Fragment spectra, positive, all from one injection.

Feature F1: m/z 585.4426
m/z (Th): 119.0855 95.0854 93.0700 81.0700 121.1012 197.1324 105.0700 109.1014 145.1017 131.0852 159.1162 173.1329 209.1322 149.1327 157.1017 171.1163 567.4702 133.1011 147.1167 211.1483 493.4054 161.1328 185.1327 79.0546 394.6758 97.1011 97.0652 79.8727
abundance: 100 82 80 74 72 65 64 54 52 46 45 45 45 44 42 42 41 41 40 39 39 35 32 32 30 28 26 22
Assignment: Fragments with one fitting formula: 173.1329 C13H17+, 171.1163 C13H15+, 161.1328 C12H17+, 157.1017 C12H13+, 149.1327 C11H17+, 147.1167 C11H15+, 145.1017 C11H13+, 133.1011 C10H13+, 131.0852 C10H11+, 119.0855 C9H11+, 109.1014 C8H13+, 105.0700 C8H9+, 97.1011 C7H13+, 97.0652 C6H9O+, 95.0854 C7H11+, 93.0700 C7H9+, 81.0700 C6H9+, 79.0546 C6H7+. Ranked ion formulas (unconfirmed): C39H57N2O2+ (score 0.17, explains 91%). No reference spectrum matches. RT = 7.7 min

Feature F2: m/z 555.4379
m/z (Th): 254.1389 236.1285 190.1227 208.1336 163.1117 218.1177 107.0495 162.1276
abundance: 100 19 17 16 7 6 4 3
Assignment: Ion formula probably C31H59N2O6+. Confidence 0.57. RT = 9.0 min.
Fragment ions: m/z 254.1389 C13H20NO4+; m/z 236.1285 C13H18NO3+; m/z 218.1177 C13H16NO2+; m/z 208.1336 C12H18NO2+; m/z 190.1227 C12H16NO+; m/z 163.1117 C11H15O+

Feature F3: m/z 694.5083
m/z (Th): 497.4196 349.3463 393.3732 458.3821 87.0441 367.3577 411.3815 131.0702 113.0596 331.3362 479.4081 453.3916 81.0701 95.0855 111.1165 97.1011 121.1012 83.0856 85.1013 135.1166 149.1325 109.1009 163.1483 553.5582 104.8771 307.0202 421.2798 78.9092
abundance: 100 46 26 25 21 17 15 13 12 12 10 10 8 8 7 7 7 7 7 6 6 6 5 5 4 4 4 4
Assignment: Fragments with one fitting formula: 149.1325 C11H17+, 135.1166 C10H15+, 131.0702 C6H11O3+, 113.0596 C6H9O2+, 111.1165 C8H15+, 109.1009 C8H13+, 97.1011 C7H13+, 95.0855 C7H11+, 87.0441 C4H7O2+, 85.1013 C6H13+, 83.0856 C6H11+, 81.0701 C6H9+. No formula scored well. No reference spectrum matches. RT = 7.2 min

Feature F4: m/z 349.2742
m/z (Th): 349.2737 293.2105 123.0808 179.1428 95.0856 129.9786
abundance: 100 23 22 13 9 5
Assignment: Likely formula C22H36O3 ([M+H]+, ion C22H37O3+). Confidence 0.73. RT = 7.2 min.
Structure candidates for C22H36O3 [M+H]+, most likely first: CCCC=Cc1oc(CCCCCCCCCCC(=O)O)c(C)c1C: 0.18; other: 0.82
Fragment ions: m/z 349.2737 C22H37O3+ (precursor); m/z 293.2105 C18H29O3+; m/z 179.1428 C12H19O+; m/z 123.0808 C8H11O+; m/z 95.0856 C7H11+

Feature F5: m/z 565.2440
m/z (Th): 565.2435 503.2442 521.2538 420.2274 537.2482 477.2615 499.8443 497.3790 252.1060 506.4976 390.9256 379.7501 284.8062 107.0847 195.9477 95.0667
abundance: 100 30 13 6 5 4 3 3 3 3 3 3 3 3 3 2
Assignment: Neutral losses: CO to 537.2482, CO2 to 521.2538. No formula scored well. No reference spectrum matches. RT = 7.9 min

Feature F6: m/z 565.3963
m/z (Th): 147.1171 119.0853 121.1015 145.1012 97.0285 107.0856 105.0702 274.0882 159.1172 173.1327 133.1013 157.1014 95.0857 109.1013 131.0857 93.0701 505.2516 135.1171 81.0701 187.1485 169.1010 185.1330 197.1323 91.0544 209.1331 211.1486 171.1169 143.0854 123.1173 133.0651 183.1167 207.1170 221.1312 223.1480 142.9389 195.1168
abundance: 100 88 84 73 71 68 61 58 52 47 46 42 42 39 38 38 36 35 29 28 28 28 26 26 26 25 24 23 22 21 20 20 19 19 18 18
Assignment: Fragments with one fitting formula: 173.1327 C13H17+, 171.1169 C13H15+, 169.1010 C13H13+, 159.1172 C12H15+, 157.1014 C12H13+, 147.1171 C11H15+, 145.1012 C11H13+, 143.0854 C11H11+, 135.1171 C10H15+, 133.1013 C10H13+, 131.0857 C10H11+, 123.1173 C9H15+, 119.0853 C9H11+, 109.1013 C8H13+, 107.0856 C8H11+, 105.0702 C8H9+, 97.0285 C5H5O2+, 95.0857 C7H11+, 93.0701 C7H9+, 91.0544 C7H7+, 81.0701 C6H9+. Possible markers: 91.0544 (benzyl or tropylium). Ranked ion formulas (unconfirmed): C29H57O10+ (score 0.16, explains 91%). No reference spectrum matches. RT = 8.6 min

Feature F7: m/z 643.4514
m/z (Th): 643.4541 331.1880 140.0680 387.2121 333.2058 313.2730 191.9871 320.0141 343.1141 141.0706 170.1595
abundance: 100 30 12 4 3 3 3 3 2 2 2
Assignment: Ion formula probably C37H64NaO7+. Confidence 0.67. RT = 9.2 min.
Fragment ions: m/z 643.4541 C37H64NaO7+ (precursor); m/z 333.2058 C20H29O4+; m/z 331.1880 C18H28NaO4+; m/z 313.2730 C19H37O3+

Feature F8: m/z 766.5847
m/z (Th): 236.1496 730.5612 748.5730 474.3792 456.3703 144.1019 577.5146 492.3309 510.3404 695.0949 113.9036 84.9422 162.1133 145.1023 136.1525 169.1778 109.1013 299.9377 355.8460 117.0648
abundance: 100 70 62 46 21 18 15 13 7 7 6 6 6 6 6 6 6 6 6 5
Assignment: Neutral losses: H2O to 748.5730. Fragments with one fitting formula: 144.1019 C7H14NO2+, 109.1013 C8H13+. No formula scored well. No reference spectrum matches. RT = 7.2 min

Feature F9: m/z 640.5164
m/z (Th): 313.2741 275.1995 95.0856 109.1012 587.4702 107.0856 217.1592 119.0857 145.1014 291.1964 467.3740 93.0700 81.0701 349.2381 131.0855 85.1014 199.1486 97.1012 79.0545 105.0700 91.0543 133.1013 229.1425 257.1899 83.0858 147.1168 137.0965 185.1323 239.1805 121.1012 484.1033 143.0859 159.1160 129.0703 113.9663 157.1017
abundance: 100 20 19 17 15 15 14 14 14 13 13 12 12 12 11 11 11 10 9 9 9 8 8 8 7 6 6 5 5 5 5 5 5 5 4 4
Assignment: Ion formula probably C37H70NO7+. RT = 9.0 min.
Fragment ions: m/z 467.3740 C28H51O5+; m/z 349.2381 C21H33O4+; m/z 313.2741 C19H37O3+; m/z 291.1964 C18H27O3+; m/z 275.1995 C18H27O2+; m/z 257.1899 C18H25O+; m/z 239.1805 C18H23+; m/z 217.1592 C15H21O+; m/z 199.1486 C15H19+; m/z 185.1323 C14H17+; m/z 159.1160 C12H15+; m/z 157.1017 C12H13+; m/z 147.1168 C11H15+; m/z 145.1014 C11H13+; m/z 143.0859 C11H11+; m/z 137.0965 C9H13O+; m/z 133.1013 C10H13+; m/z 131.0855 C10H11+; m/z 129.0703 C10H9+; m/z 119.0857 C9H11+; m/z 109.1012 C8H13+; m/z 107.0856 C8H11+; m/z 105.0700 C8H9+; m/z 97.1012 C7H13+; m/z 95.0856 C7H11+; m/z 93.0700 C7H9+; m/z 91.0543 C7H7+; m/z 85.1014 C6H13+; m/z 83.0858 C6H11+; m/z 81.0701 C6H9+; m/z 79.0545 C6H7+

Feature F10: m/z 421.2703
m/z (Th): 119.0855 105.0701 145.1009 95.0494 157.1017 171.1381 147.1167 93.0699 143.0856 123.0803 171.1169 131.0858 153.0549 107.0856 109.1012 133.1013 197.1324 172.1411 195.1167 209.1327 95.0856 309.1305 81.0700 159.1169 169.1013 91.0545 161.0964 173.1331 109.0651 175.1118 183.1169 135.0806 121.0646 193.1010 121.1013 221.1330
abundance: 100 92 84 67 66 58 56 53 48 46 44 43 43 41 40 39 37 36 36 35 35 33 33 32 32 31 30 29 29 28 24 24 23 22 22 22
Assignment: Fragments with one fitting formula: 173.1331 C13H17+, 171.1381 C10H19O2+, 171.1169 C13H15+, 169.1013 C13H13+, 159.1169 C12H15+, 157.1017 C12H13+, 153.0549 C8H9O3+, 147.1167 C11H15+, 145.1009 C11H13+, 143.0856 C11H11+, 135.0806 C9H11O+, 133.1013 C10H13+, 131.0858 C10H11+, 123.0803 C8H11O+, 121.0646 C8H9O+, 119.0855 C9H11+, 109.1012 C8H13+, 109.0651 C7H9O+, 107.0856 C8H11+, 105.0701 C8H9+, 95.0856 C7H11+, 95.0494 C6H7O+, 93.0699 C7H9+, 91.0545 C7H7+, 81.0700 C6H9+. Possible markers: 91.0545 (benzyl or tropylium). Ranked ion formulas (unconfirmed): C21H42O6P+ (score 0.08, explains 96%). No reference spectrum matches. RT = 7.1 min

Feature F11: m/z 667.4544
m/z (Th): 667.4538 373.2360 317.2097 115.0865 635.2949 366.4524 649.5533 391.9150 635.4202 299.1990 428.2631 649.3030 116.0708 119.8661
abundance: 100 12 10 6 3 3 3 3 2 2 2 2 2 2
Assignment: Ion formula probably C39H64NaO7+. RT = 7.6 min

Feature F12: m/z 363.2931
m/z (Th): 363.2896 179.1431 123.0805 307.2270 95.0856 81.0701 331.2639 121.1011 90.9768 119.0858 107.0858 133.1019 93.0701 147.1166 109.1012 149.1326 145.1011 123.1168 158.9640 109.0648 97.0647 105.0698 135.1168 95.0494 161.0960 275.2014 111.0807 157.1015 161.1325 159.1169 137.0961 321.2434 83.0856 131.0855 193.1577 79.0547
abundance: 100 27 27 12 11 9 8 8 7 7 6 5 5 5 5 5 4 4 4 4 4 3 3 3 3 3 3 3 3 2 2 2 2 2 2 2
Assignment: Fragments with one fitting formula: 161.1325 C12H17+, 159.1169 C12H15+, 157.1015 C12H13+, 149.1326 C11H17+, 147.1166 C11H15+, 145.1011 C11H13+, 137.0961 C9H13O+, 135.1168 C10H15+, 133.1019 C10H13+, 131.0855 C10H11+, 123.1168 C9H15+, 123.0805 C8H11O+, 119.0858 C9H11+, 111.0807 C7H11O+, 109.1012 C8H13+, 109.0648 C7H9O+, 107.0858 C8H11+, 105.0698 C8H9+, 97.0647 C6H9O+, 95.0856 C7H11+, 95.0494 C6H7O+, 93.0701 C7H9+, 83.0856 C6H11+, 81.0701 C6H9+, 79.0547 C6H7+. No formula scored well. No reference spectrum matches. RT = 8.8 min

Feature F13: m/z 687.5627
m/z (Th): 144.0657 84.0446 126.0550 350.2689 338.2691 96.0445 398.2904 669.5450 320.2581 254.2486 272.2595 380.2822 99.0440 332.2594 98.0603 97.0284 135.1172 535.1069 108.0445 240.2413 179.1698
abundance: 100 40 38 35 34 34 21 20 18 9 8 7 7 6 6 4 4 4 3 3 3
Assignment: Fragments with one fitting formula: 144.0657 C6H10NO3+, 126.0550 C6H8NO2+, 99.0440 C5H7O2+, 98.0603 C5H8NO+, 96.0445 C5H6NO+, 84.0446 C4H6NO+. Possible markers: 84.0446 (glutamate or glutamine fragment). Ranked ion formulas (unconfirmed): C37H75N4O7+ (score 0.13, explains 86%). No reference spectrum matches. RT = 8.5 min

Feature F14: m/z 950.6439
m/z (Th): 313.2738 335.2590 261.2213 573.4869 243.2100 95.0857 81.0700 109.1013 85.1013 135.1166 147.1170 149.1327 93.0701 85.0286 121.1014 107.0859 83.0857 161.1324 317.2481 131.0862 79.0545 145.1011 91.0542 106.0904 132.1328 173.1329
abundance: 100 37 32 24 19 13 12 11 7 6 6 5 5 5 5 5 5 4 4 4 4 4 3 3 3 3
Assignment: Fragments with one fitting formula: 149.1327 C11H17+, 147.1170 C11H15+, 135.1166 C10H15+, 109.1013 C8H13+, 95.0857 C7H11+, 93.0701 C7H9+, 85.1013 C6H13+, 85.0286 C4H5O2+, 81.0700 C6H9+. No formula scored well. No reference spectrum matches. RT = 8.2 min

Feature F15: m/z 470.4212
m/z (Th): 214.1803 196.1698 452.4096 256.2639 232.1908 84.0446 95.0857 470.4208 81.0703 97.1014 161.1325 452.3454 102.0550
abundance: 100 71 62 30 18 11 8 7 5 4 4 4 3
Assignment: Likely formula C28H55NO4 ([M+H]+, ion C28H56NO4+). Confidence 0.77. RT = 8.3 min.
Fragment ions: m/z 470.4208 C28H56NO4+ (precursor); m/z 452.4096 C28H54NO3+; m/z 256.2639 C16H34NO+; m/z 232.1908 C12H26NO3+; m/z 214.1803 C12H24NO2+; m/z 196.1698 C12H22NO+; m/z 95.0857 C7H11+; m/z 84.0446 C4H6NO+; m/z 81.0703 C6H9+

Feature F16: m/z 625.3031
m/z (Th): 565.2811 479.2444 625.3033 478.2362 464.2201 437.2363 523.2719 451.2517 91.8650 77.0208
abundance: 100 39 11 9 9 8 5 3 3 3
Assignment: Likely formula C36H40N4O6 ([M+H]+, ion C36H41N4O6+). Likely class: Tetrapyrroles and derivatives. Confidence 0.78. RT = 7.7 min.
Structure candidates for C36H40N4O6 [M+H]+, most likely first: CCC1c2cc3[nH]c4c(c3C)C(=O)C(C(=O)OC)c4c3nc(cc4[nH]c(cc(n2)C1C)c(C(C)=O)c4C)C(C)C3CCC(=O)OC: 0.30; CCC1=C(C)c2cc3[nH]c(cc4nc(c5c6[nH]c(cc1n2)c(C)c6=C(O)C5(C)C(=O)OC)C(CCC(=O)OC)C4C)c(C)c3=CO: 0.13; C=CC1=Cc2cc3nc(c(COC(C)=O)c4[nH]c(cc5[nH]c(cc1n2)c(C)c5CC)c(C)c4C(=O)OC)C(CCC(=O)OC)C3C: 0.05; COC(=O)CCc1c(C)c2cc3nc(cc4nc(cc5[nH]c(cc5C)cc1[nH]2)C(C)=C4CCOC(C)=O)C(C)=C3CCOC(C)=O: 0.04; other: 0.48
Fragment ions: m/z 625.3033 C36H41N4O6+ (precursor); m/z 565.2811 C34H37N4O4+; m/z 479.2444 C30H31N4O2+

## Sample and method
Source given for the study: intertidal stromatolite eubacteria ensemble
Acquired on: Q Exactive
Preparation in this study: Dried or wet substrate cores extracted with 100% methanol; reverse-phase C18 LC-MS/MS on Q Exactive, positive ESI.
Study design: Stromatolite substrate cores from an intertidal barrage pool were sampled in triplicate at flagged sites over two days, with a few samples from a second site. The study profiles metabolites by depth in the core and by pool region, paired with water DOM samples.
Sample: time: day 2; setting: Middle of pool; core depth: 0-1cm; material: stromatolite substrate core; extract: methanol (100%); method: C18 reverse phase, positive ESI, Q Exactive
Study: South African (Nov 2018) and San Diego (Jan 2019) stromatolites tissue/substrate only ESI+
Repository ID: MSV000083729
